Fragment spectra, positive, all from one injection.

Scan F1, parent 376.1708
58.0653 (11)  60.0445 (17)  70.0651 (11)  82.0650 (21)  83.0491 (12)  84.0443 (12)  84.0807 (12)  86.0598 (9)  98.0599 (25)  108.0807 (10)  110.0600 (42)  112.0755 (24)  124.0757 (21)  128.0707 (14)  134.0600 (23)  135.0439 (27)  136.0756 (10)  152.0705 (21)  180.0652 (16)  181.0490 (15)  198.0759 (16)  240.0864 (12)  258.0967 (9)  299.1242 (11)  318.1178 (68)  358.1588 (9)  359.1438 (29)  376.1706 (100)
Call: Precursor loses NH3 to 359.1438. Peaks explained: 359.1438 C15H23N2O8+, 318.1178 C13H20NO8+, 135.0439 C8H7O2+, 112.0755 C6H10NO+, 110.0600 C6H8NO+, 98.0599 C5H8NO+. Ion C15H26N3O8+, likely [M+NH4]+ of C15H22N2O8; structure open. (p = 0.82). RT = 1.1 min

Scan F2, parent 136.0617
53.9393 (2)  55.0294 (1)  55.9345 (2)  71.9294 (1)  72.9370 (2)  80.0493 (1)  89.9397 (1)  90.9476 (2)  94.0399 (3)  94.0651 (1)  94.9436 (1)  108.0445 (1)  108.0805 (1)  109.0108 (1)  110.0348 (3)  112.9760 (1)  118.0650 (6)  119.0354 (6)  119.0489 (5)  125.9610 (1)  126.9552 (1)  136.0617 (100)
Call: Precursor loses NH3 to 119.0354. Assigned ions: 119.0354 C5H3N4+, 94.0399 C4H4N3+, 55.0294 C2H3N2+. The ion is C5H6N5+. RT = 1.1 min

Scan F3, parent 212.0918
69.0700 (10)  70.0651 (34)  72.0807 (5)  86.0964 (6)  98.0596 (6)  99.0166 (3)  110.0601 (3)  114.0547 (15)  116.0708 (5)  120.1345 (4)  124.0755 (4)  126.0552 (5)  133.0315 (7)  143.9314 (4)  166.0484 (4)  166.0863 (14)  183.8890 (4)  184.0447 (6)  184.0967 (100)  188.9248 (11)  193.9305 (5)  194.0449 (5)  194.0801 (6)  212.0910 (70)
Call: Precursor loses CO to 184.0967, CH2O2 to 166.0863. Tentatively 1-(4-carboxybutanoyl)pyrrolidine-2-carboxylic acid, O=C(O)CCCC(=O)N1CCCC1C(=O)O (C10H15NO5, [M+H-H2O]+). (p = 0.63). RT = 1.5 min.
Candidates for C10H15NO5 [M+H-H2O]+, with the chance of each: 63% 1-(4-carboxybutanoyl)pyrrolidine-2-carboxylic acid, O=C(O)CCCC(=O)N1CCCC1C(=O)O | 37% not listed

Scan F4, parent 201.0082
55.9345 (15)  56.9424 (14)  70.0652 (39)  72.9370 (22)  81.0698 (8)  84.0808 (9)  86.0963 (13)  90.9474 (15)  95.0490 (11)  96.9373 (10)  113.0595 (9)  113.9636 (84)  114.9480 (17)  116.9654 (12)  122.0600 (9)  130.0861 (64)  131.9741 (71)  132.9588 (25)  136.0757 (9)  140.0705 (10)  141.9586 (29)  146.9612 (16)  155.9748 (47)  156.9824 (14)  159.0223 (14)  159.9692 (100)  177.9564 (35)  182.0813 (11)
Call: Likely inorganic or metal-containing ion. (p = 0.80). RT = 1.4 min

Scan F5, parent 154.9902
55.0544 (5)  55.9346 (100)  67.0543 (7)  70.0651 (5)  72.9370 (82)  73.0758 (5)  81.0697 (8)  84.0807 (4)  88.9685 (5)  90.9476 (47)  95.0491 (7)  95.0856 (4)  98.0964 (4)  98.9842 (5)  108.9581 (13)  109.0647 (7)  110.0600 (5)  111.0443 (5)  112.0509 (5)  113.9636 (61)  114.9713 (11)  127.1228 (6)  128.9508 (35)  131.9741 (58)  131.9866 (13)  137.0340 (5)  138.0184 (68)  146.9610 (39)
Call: Likely inorganic or metal-containing ion. (p = 0.80). RT = 1.5 min

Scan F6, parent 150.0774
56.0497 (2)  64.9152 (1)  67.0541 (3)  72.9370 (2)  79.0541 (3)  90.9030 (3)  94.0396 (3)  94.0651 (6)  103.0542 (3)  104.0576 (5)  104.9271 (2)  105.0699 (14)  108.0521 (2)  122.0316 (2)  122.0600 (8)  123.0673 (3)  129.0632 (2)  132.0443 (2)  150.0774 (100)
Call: Precursor loses HCN to 123.0673. The ion is C6H8N5+. RT = 1.4 min

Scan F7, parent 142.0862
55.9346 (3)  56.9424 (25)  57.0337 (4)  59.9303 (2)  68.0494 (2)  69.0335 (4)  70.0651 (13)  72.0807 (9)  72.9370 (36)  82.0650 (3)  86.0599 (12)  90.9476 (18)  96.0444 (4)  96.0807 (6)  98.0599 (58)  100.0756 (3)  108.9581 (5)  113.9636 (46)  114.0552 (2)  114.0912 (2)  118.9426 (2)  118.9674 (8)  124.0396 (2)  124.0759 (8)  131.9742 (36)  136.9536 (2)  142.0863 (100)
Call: Precursor loses H2O to 124.0759. Fragments: 98.0599 C5H8NO+, 86.0599 C4H8NO+, 72.0807 C4H10N+, 70.0651 C4H8N+. The ion is C7H12NO2+. RT = 1.1 min

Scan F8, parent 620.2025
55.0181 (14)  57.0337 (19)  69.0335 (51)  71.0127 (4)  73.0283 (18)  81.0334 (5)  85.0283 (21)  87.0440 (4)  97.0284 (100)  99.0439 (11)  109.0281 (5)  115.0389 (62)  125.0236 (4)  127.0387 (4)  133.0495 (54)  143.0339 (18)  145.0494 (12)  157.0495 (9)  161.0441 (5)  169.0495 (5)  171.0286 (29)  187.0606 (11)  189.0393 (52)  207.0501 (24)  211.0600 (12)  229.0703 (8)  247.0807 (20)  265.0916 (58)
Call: Fragments: 265.0916 C10H17O8+, 189.0393 C7H9O6+, 133.0495 C5H9O4+, 115.0389 C5H7O3+, 97.0284 C5H5O2+, 69.0335 C4H5O+. Ion C22H38NO19+, likely [M+NH4]+ of C22H34O19; structure open. (p = 0.84). RT = 1.1 min.
Candidates for C22H34O19 [M+NH4]+, with the chance of each: 43% Ribocitrin, O=C(O)CCC(CC(=O)O)(OC1OC(CO)C(OC2OC(CO)C(O)C2OC2OC(CO)C(O)C2O)C1O)C(=O)O | 11% O=C(O)CCC(CC(=O)O)(OC1OC(CO)C(OC2OC(CO)C(O)C2O)C1OC1OC(CO)C(O)C1O)C(=O)O | 46% not listed

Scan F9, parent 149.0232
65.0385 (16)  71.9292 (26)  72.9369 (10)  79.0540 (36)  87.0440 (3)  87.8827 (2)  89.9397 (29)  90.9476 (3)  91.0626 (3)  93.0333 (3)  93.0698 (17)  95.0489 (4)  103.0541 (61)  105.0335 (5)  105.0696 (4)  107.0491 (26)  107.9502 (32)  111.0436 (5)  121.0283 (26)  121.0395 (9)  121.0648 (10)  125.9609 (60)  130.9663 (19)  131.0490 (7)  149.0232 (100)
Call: Likely inorganic or metal-containing ion. (p = 0.80). RT = 1.5 min

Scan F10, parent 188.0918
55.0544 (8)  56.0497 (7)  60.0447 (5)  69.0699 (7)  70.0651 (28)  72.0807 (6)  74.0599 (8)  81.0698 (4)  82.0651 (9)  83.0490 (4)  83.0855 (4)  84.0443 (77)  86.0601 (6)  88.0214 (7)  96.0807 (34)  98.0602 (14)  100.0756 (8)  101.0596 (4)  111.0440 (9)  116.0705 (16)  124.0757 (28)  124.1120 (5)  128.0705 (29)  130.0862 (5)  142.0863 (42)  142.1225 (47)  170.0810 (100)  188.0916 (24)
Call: Precursor loses H2O to 170.0810, CH2O2 to 142.0863, C2H4O2 to 128.0705, CH2O2 + H2O to 124.0757. Assigned ions: 170.0810 C8H12NO3+, 142.0863 C7H12NO2+, 96.0807 C6H10N+, 84.0443 C4H6NO+. Ion C8H14NO4+, likely [M+H]+ of C8H13NO4; structure open. (p = 0.81). RT = 1.2 min

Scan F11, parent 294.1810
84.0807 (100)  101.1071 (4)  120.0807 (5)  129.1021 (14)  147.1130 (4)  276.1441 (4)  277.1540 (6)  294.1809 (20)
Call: Main product ions: 277.1540 C15H21N2O3+, 129.1021 C6H13N2O+, 120.0807 C8H10N+, 84.0807 C5H10N+. [M+H]+ of C15H23N3O3; a weak lead is Lysylphenylalanine, NCCCCC(N)C(=O)NC(Cc1ccccc1)C(=O)O or something close to it. (p = 0.58). RT = 1.2 min.
Candidates for C15H23N3O3 [M+H]+, with the chance of each: 58% Lysylphenylalanine, NCCCCC(N)C(=O)NC(Cc1ccccc1)C(=O)O | 6% phenylalanyllysine, NCCCCC(NC(=O)C(N)Cc1ccccc1)C(=O)O | 36% not listed

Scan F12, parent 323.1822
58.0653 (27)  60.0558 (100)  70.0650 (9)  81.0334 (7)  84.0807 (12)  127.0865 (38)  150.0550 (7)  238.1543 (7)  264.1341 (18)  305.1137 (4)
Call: Assigned ions: 264.1341 C13H18N3O3+, 127.0865 C6H11N2O+, 84.0807 C5H10N+, 58.0653 C3H8N+. Best ion formula, uncertain: C14H23N6O3+. (p = 0.58). RT = 1.2 min

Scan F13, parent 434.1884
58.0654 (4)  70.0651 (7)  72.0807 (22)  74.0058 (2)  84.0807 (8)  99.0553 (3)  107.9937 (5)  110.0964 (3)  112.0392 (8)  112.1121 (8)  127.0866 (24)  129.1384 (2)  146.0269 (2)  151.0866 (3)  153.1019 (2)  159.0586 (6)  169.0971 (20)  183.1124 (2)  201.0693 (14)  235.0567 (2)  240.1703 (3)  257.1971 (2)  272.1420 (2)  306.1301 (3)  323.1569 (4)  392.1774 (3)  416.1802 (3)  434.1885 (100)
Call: Precursor loses C2H2O to 392.1774. Fragments: 169.0971 C8H13N2O2+, 127.0866 C6H11N2O+, 72.0807 C4H10N+. Ion C17H32N5O4S2+, likely [M+H]+ of C17H31N5O4S2; structure open. (p = 0.85). RT = 1.1 min

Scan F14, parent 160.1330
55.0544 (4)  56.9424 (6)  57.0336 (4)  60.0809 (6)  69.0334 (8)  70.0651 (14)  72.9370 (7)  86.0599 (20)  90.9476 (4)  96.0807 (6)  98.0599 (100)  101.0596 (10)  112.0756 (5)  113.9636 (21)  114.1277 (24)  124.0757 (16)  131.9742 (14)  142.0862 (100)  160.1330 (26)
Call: Precursor loses CH2O2 to 114.1277, C3H9N to 101.0596. Main product ions: 114.1277 C7H16N+, 98.0599 C5H8NO+, 86.0599 C4H8NO+. The ion is C8H18NO2+. Class: Carboxylic acids and derivatives. (p = 1.00). RT = 1.1 min

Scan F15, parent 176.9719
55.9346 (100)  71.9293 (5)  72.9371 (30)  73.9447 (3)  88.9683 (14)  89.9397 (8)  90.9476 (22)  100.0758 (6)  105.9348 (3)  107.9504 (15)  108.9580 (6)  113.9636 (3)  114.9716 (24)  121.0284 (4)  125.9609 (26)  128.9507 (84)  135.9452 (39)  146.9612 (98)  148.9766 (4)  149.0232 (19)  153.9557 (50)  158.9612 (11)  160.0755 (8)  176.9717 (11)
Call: Likely inorganic or metal-containing ion. (p = 0.80). RT = 1.3 min

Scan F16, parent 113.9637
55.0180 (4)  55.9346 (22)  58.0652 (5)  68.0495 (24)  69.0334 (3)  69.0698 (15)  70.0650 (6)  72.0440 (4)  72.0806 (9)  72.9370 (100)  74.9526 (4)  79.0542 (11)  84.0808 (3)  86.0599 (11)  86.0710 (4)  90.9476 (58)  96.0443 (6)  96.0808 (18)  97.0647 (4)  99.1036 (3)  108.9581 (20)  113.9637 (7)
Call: Probably not a sample metabolite as such: iron adduct ion, FeC2H4NO+. (p = 0.97). RT = 1.4 min

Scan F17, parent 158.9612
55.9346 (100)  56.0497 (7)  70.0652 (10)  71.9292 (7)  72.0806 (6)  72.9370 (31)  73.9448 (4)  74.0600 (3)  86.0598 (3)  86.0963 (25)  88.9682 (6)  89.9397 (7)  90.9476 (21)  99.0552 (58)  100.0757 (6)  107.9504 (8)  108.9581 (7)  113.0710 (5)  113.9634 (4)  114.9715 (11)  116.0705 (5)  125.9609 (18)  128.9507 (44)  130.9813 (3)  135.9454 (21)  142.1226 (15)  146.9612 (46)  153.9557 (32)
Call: Likely inorganic or metal-containing ion. (p = 0.80). RT = 1.1 min

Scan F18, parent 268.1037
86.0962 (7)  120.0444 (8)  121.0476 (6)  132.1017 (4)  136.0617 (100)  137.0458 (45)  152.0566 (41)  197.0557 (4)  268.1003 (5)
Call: Precursor loses C5H8O4 to 136.0617. Assigned ions: 137.0458 C5H5N4O+, 136.0617 C5H6N5+. Tentatively Adenosine, Nc1ncnc2c1ncn2C1OC(CO)C(O)C1O (C10H13N5O4, [M+H]+). (p = 0.66). RT = 1.1 min.
Candidates for C10H13N5O4 [M+H]+, with the chance of each: 66% Adenosine, Nc1ncnc2c1ncn2C1OC(CO)C(O)C1O | 34% not listed

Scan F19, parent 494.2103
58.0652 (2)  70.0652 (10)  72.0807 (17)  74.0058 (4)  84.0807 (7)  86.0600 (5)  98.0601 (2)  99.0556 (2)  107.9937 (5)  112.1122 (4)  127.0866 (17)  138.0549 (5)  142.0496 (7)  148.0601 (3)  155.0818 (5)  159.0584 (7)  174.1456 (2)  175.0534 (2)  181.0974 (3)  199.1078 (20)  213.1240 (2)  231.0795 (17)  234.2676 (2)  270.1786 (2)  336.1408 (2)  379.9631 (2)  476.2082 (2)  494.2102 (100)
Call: Small ions: 155.0818 C7H11N2O2+, 142.0496 C6H8NO3+, 138.0549 C7H8NO2+, 127.0866 C6H11N2O+, 86.0600 C4H8NO+, 84.0807 C5H10N+, 72.0807 C4H10N+, 70.0652 C4H8N+. Ranked ion formulas (unconfirmed): C27H32N3O4S+ 0.38. RT = 1.2 min

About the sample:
Source: Mus musculus
Mass spectrometer: Q Exactive
Study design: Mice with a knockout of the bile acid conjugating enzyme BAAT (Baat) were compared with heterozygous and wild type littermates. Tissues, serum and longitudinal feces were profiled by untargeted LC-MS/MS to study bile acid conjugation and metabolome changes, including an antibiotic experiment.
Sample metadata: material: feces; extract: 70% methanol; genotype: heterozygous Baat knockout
Dataset: BAAT knockout mouse metabolome
